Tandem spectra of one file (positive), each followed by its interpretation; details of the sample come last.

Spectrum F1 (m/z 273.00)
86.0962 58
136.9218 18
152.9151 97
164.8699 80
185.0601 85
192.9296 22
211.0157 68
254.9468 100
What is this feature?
Reads as inorganic or metal-containing ion. A better scan would help confirm this. Confidence 0.78. Retention time: 135 s.

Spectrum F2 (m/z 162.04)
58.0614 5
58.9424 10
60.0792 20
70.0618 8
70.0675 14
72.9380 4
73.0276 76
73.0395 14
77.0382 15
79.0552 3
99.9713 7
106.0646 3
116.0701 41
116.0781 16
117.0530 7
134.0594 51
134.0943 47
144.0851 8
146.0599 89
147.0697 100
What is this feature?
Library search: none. No confident formula. Retention time: 135 s.

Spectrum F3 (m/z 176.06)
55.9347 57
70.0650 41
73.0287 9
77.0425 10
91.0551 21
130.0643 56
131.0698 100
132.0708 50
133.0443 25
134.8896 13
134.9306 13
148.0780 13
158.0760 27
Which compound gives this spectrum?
Reads as inorganic or metal-containing ion. A better scan would help confirm this. Confidence 0.78. Retention time: 135 s.

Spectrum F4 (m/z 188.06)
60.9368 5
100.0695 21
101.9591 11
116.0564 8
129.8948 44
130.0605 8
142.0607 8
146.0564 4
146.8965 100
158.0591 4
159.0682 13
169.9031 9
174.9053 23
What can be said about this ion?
Reads as inorganic or metal-containing ion. Confidence 0.80. Retention time: 135 s.

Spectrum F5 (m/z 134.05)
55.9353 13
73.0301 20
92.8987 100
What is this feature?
Reads as inorganic or metal-containing ion. A better scan would help confirm this. Confidence 0.78. Retention time: 135 s.

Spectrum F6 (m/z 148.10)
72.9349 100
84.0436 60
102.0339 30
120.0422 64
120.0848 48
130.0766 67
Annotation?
Reads as inorganic or metal-containing ion. A better scan would help confirm this. Confidence 0.78. Retention time: 136 s.

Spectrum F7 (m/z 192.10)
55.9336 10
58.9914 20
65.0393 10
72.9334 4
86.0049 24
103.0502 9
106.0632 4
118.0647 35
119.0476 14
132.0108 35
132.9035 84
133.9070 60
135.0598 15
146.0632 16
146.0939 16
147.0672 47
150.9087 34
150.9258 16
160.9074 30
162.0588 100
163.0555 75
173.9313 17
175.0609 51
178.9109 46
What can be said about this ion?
Reads as inorganic or metal-containing ion. A better scan would help confirm this. Confidence 0.78. Retention time: 136 s.

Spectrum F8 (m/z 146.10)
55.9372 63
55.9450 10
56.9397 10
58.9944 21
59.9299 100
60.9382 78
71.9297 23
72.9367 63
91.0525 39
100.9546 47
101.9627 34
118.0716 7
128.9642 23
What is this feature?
Reads as inorganic or metal-containing ion. Confidence 0.80. Retention time: 136 s.

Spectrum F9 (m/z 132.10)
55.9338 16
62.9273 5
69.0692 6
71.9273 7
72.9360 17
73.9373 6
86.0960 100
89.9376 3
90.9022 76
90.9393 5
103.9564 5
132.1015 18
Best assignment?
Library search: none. No confident formula. Low-mass fragments fit 86.0960 C5H12N+. Retention time: 136 s.

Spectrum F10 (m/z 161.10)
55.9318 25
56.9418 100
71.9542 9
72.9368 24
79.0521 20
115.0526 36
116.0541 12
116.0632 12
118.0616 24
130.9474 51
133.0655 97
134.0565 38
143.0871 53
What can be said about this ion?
Reads as inorganic or metal-containing ion. A better scan would help confirm this. Confidence 0.78. Retention time: 136 s.

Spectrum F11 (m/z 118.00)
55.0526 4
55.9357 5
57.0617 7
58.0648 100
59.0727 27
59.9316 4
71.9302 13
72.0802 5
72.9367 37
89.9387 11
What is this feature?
Reads as inorganic or metal-containing ion. A better scan would help confirm this. Confidence 0.78. Retention time: 136 s.

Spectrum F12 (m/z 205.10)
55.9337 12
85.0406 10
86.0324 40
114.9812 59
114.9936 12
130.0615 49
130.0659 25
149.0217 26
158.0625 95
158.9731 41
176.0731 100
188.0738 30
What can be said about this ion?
Reads as inorganic or metal-containing ion. A better scan would help confirm this. Confidence 0.78. The spectrum may be mixed. Retention time: 136 s.

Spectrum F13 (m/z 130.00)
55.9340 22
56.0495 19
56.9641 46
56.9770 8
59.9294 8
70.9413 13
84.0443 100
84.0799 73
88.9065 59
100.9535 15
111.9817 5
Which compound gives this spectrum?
Reads as inorganic or metal-containing ion. A better scan would help confirm this. Confidence 0.78. Retention time: 137 s.

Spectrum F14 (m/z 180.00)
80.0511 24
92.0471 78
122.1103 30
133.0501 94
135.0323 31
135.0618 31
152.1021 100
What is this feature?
Reads as inorganic or metal-containing ion. A better scan would help confirm this. Confidence 0.78. Retention time: 137 s.

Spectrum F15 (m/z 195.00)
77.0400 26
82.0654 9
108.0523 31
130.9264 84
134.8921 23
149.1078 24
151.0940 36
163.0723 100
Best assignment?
Reads as inorganic or metal-containing ion. A better scan would help confirm this. Confidence 0.78. Retention time: 137 s.

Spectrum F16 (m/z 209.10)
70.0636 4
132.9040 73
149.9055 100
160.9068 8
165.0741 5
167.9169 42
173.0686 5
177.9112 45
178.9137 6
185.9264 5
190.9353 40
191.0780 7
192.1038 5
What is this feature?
Reads as inorganic or metal-containing ion. Confidence 0.80. Retention time: 137 s.

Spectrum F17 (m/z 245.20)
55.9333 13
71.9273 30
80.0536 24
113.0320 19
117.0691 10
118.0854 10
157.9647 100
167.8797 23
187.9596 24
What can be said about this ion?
Reads as inorganic or metal-containing ion. A better scan would help confirm this. Confidence 0.78. Retention time: 137 s.

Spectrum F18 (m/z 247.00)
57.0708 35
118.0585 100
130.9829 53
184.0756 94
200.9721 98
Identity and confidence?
Reads as inorganic or metal-containing ion. A better scan would help confirm this. Confidence 0.78. Retention time: 137 s.

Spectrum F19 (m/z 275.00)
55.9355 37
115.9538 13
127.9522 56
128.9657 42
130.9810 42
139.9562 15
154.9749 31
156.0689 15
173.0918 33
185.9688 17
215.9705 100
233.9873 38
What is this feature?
Reads as inorganic or metal-containing ion. A better scan would help confirm this. Confidence 0.78. Retention time: 137 s.

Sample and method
Species: Mus musculus
Instrument: ABI Sciex 5600 TripleTOF
Treatment: none (chow diet)
Material: serum
Genotype: Ahr knockout (Ahr-/-)
This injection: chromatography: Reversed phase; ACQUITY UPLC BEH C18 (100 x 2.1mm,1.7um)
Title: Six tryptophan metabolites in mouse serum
